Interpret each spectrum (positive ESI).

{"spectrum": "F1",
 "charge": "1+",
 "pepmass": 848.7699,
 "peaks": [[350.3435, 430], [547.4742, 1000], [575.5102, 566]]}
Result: Tentative composition C53H102NO6+. A better scan would help confirm this. Retention time: 1223 s. Energy setting: 30.

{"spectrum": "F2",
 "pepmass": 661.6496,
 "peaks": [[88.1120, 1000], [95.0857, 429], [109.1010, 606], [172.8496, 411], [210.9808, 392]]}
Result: Tentative composition C44H85O3+. Another ion of the same compound would help confirm this. Much of the strong signal is not assigned to this ion. Retention time: 1222 s. Energy setting: 30.

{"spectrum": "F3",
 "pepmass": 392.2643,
 "peaks": [[57.0699, 97, "C4H9+"], [71.0855, 118, "C5H11+"], [74.0962, 25], [87.9968, 27], [88.1119, 132, "C5H14N+"], [101.0712, 29], [149.0232, 1000, "C8H5O3+"], [150.0266, 423], [167.0339, 117, "C8H7O4+"], [168.0374, 51]]}
Result: Tentative composition C19H38NO7+. Another ion of the same compound would help confirm this. Confidence 0.77. The spectrum may be mixed. Retention time: 1222 s. Energy setting: 30.

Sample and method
Sample origin: Caenorhabditis elegans
Instrument: Thermo Orbitrap ID-X Tribrid
Run details: genotype: osm-8(dr170) ptr-23(dr180) double mutant; time: day 1 adult; material: whole worms (day 1 adults); medium: NGM plates with OP50, 51 mM NaCl; method: positive mode lipidomics, C18; sample source: C.Elegans tissue
Title: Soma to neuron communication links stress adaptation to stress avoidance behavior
